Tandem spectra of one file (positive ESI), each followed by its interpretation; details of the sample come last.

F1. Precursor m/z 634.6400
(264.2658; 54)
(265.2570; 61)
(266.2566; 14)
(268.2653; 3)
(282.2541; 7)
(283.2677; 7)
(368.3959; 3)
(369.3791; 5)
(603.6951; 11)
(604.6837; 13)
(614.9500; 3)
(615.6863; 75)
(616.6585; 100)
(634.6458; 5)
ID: Best ion formula, uncertain: C42H82NO2+. The selected precursor is its M+2 isotope peak. tR 64.9 min.

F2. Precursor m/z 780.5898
(361.2851; 22) <C20H42O3P+>
(389.3328; 31)
(392.2909; 74) <C20H43NO4P+>
(392.9918; 4)
(420.3310; 100)
(421.0023; 6)
(639.6083; 8) <C44H79O2+>
(721.5647; 4)
(762.6196; 25)
ID: Best ion formula, uncertain: C45H83NO7P+. tR 61.1 min.

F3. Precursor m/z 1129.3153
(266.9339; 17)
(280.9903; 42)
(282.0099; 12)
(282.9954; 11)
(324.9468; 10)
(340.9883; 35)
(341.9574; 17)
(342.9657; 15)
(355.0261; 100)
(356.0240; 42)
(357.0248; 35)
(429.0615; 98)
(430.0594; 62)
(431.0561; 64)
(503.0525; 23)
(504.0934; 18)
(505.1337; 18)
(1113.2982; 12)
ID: Likely siloxane background ion. A better scan would help confirm this. tR 68.4 min.

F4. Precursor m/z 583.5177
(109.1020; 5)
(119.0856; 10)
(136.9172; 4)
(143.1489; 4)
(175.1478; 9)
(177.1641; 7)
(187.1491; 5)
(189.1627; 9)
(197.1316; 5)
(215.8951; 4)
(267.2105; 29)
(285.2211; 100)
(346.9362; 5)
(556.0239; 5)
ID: Tentative formulas, best first: C38H67N2O2+ 0.50. Low-mass fragments fit 119.0856 C9H11+. tR 65.4 min.

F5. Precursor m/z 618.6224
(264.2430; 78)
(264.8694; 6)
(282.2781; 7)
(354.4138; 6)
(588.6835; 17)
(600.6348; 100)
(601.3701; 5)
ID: Likely inorganic or metal-containing ion. tR 64.0 min.

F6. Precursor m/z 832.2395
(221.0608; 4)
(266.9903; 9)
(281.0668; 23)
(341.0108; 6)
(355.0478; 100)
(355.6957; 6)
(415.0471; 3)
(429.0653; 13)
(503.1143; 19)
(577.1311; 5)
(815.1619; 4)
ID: Likely siloxane background ion. A better scan would help confirm this. tR 64.3 min.

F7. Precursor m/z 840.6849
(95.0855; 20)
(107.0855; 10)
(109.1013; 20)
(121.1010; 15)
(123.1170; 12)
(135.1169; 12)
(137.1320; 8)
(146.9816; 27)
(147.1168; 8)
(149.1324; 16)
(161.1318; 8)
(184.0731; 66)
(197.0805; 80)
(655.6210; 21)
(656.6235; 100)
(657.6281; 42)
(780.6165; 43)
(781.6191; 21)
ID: Low-mass fragments fit 161.1318 C12H17+, 149.1324 C11H17+, 147.1168 C11H15+, 137.1320 C10H17+, 135.1169 C10H15+, 123.1170 C9H15+, 121.1010 C9H13+, 109.1013 C8H13+, 107.0855 C8H11+, 95.0855 C7H11+. tR 66.8 min.

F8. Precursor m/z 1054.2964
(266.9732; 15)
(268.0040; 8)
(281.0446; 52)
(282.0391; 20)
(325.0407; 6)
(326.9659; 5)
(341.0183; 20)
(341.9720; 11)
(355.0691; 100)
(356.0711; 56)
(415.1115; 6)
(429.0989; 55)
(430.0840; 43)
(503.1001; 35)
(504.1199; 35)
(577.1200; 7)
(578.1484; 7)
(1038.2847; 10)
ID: Likely siloxane background ion. A better scan would help confirm this. tR 67.7 min.

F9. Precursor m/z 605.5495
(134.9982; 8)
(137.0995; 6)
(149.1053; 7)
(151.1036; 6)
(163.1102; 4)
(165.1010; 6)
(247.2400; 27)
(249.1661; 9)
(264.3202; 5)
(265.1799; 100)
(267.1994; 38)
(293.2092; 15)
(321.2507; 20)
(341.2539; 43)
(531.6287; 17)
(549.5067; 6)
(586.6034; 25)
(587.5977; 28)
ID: The ion is C39H73O4+. A better scan would help confirm this. tR 62.6 min.

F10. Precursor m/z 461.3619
(100.1123; 5)
(149.0233; 100) <C8H5O3+>
(255.1210; 7)
(367.1849; 3)
(387.1711; 6)
(456.0936; 3)
(461.3599; 6) <precursor>
ID: Ion C29H49O4+, likely [M+H]+ of C29H48O4; structure open. Likely class: Benzene and substituted derivatives. tR 64.9 min.
Chance of each structure for C29H48O4 [M+H]+: 1-O-decyl 2-O-undecyl benzene-1,2-dicarboxylate, CCCCCCCCCCCOC(=O)c1ccccc1C(=O)OCCCCCCCCCC (16%); 2-henicosoxycarbonylbenzoic acid, CCCCCCCCCCCCCCCCCCCCCOC(=O)c1ccccc1C(=O)O (10%); 2-O-heptan-2-yl 1-O-tetradecyl benzene-1,2-dicarboxylate, CCCCCCCCCCCCCCOC(=O)c1ccccc1C(=O)OC(C)CCCCC (3%); something else (71%)

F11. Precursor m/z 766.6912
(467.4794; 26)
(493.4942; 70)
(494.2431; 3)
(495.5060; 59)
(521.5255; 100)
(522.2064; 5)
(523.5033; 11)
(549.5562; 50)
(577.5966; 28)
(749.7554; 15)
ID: Best ion formula, uncertain: C47H92NO6+. tR 68.0 min.

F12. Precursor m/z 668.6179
(100.1124; 13)
(150.8344; 6)
(283.2631; 68) <C18H35O2+>
(295.9655; 5)
(311.2944; 100) <C20H39O2+>
(312.2977; 13)
(332.9063; 6)
(422.6782; 6)
(650.6414; 11)
ID: Best ion formula, uncertain: C41H82NO5+. tR 62.6 min.

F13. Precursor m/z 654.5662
(95.0856; 20) <C7H11+>
(97.1014; 10) <C7H13+>
(109.1012; 13) <C8H13+>
(111.1170; 6) <C8H15+>
(121.1013; 10) <C9H13+>
(123.1166; 8) <C9H15+>
(135.1171; 9) <C10H15+>
(137.1327; 5) <C10H17+>
(149.1327; 4) <C11H17+>
(237.2213; 10) <C16H29O+>
(239.2369; 12) <C16H31O+>
(265.2523; 12) <C18H33O+>
(355.2844; 49) <C21H39O4+>
(381.2999; 100) <C23H41O4+>
(383.3156; 40) <C23H43O4+>
(409.3314; 14) <C25H45O4+>
(549.4874; 33) <C35H65O4+>
(577.5187; 13) <C37H69O4+>
ID: Best ion formula, uncertain: C39H76NO6+. tR 62.2 min.

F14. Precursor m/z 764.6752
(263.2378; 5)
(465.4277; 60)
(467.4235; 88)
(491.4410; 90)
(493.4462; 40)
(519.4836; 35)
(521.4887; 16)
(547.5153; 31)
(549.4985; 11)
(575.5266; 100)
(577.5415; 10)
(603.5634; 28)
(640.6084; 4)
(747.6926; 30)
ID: Best ion formula, uncertain: C47H90NO6+. tR 67.1 min.

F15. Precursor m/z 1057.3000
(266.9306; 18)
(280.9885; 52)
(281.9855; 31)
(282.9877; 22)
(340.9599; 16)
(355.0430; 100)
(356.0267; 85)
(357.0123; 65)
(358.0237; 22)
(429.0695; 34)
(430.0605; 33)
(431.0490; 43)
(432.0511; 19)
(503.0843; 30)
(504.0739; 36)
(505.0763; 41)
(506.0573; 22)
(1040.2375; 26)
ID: Likely siloxane background ion. A better scan would help confirm this. tR 67.7 min.

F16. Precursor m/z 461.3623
(95.0856; 4)
(100.1121; 6)
(149.0232; 100) <C8H5O3+>
(255.1194; 5)
(269.1345; 3)
(387.1679; 4)
ID: Ion C29H49O4+, likely [M+H]+ of C29H48O4; structure open. tR 66.2 min.
Chance of each structure for C29H48O4 [M+H]+: 1-O-decyl 2-O-undecyl benzene-1,2-dicarboxylate, CCCCCCCCCCCOC(=O)c1ccccc1C(=O)OCCCCCCCCCC (16%); 2-henicosoxycarbonylbenzoic acid, CCCCCCCCCCCCCCCCCCCCCOC(=O)c1ccccc1C(=O)O (10%); 2-O-heptan-2-yl 1-O-tetradecyl benzene-1,2-dicarboxylate, CCCCCCCCCCCCCCOC(=O)c1ccccc1C(=O)OC(C)CCCCC (3%); something else (71%)

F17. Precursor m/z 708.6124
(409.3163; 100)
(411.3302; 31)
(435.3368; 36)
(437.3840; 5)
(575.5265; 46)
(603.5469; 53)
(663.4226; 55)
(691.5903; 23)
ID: The ion is C43H82NO6+. A better scan would help confirm this. tR 64.4 min.

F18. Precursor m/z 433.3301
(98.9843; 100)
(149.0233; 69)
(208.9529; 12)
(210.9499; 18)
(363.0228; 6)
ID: Best ion formula, uncertain: C27H45O4+. Some main peaks are unassigned, so the spectrum may be mixed. tR 65.5 min.

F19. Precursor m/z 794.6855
(264.2135; 52)
(602.6603; 5) <C42H84N+>
(614.6351; 100)
(615.3726; 3)
(616.6445; 15)
(632.6029; 29)
ID: Ion C48H92NO7+, likely [M+H-H2O]+ of C48H93NO8; structure open. A better scan would help confirm this. tR 62.7 min.

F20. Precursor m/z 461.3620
(136.0409; 3)
(149.0234; 100) <C8H5O3+>
(205.1785; 3)
(228.0849; 3)
(387.1710; 5)
(450.5048; 3)
(461.3565; 3)
ID: Best ion formula, uncertain: C29H49O4+. Likely class: Benzene and substituted derivatives. tR 63.2 min.
Chance of each structure for C29H48O4 [M+H]+: 1-O-decyl 2-O-undecyl benzene-1,2-dicarboxylate, CCCCCCCCCCCOC(=O)c1ccccc1C(=O)OCCCCCCCCCC (16%); 1-O-decyl 2-O-(9-methyldecyl) benzene-1,2-dicarboxylate, CCCCCCCCCCOC(=O)c1ccccc1C(=O)OCCCCCCCCC(C)C (5%); 1-O-hexadecyl 2-O-(3-methylbutyl) benzene-1,2-dicarboxylate, CCCCCCCCCCCCCCCCOC(=O)c1ccccc1C(=O)OCCC(C)C (4%); CCCCCCCCCCCCCCOC(=O)c1ccccc1C(=O)OC(C)CCC(C)C (3%); 2-O-(8-methylnonyl) 1-O-undecyl benzene-1,2-dicarboxylate, CCCCCCCCCCCOC(=O)c1ccccc1C(=O)OCCCCCCCC(C)C (3%); something else (69%)

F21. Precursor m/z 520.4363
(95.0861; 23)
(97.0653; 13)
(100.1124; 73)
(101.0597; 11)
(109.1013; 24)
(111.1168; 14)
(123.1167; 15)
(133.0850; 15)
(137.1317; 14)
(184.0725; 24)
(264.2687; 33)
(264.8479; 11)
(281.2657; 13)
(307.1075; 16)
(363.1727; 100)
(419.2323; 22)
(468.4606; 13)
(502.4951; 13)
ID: Low-mass fragments fit 137.1317 C10H17+, 123.1167 C9H15+, 111.1168 C8H15+, 109.1013 C8H13+, 101.0597 C5H9O2+, 100.1124 C6H14N+, 97.0653 C6H9O+, 95.0861 C7H11+. tR 62.8 min.

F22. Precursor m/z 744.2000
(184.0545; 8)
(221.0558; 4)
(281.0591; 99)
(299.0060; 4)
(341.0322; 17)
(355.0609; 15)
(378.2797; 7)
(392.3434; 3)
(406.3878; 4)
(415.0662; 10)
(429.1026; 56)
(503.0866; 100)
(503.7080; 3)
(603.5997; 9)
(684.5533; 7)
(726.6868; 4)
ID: Tentative formulas, best first: C41H34N3O9S+ 0.09. tR 61.6 min.

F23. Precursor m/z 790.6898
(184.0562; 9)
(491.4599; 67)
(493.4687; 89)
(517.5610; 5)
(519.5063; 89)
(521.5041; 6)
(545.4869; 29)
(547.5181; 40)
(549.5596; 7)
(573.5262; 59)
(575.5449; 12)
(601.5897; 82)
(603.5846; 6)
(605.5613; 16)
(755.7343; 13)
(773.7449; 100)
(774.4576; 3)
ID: The ion is C49H92NO6+. A better scan would help confirm this. Some main peaks are unassigned, so the spectrum may be mixed. tR 67.2 min.

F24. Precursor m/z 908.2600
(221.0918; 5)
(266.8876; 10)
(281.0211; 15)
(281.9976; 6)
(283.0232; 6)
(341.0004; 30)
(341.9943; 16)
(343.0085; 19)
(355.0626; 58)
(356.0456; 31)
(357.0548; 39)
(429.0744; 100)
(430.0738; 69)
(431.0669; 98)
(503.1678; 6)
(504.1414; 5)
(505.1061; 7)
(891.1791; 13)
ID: Likely siloxane background ion. A better scan would help confirm this. tR 65.7 min.

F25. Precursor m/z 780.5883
(361.2540; 15) <C26H33O+>
(364.2298; 6)
(389.3010; 39)
(390.2643; 5) <C23H36NO4+>
(392.2823; 100)
(393.3958; 3)
(414.2456; 4)
(420.3031; 71)
(617.6437; 3)
(639.5773; 19)
(654.6580; 3)
(655.6495; 22)
(656.6528; 10)
(657.6927; 4)
(721.4558; 19)
(737.5739; 82) <C43H80NO6P+•>
(762.5778; 26) <C45H81NO6P+>
ID: Best ion formula, uncertain: C45H83NO7P+. Likely class: Glycerophospholipids. tR 63.2 min.

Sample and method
Species: Mus musculus
MS platform: LTQ Orbitrap Velos
Preparation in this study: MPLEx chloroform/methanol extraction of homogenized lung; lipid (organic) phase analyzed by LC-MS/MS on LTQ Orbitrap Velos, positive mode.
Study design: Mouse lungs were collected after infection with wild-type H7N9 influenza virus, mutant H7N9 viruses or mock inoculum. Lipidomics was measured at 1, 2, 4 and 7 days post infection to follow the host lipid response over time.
Time: 7 days
Material: lung
Method: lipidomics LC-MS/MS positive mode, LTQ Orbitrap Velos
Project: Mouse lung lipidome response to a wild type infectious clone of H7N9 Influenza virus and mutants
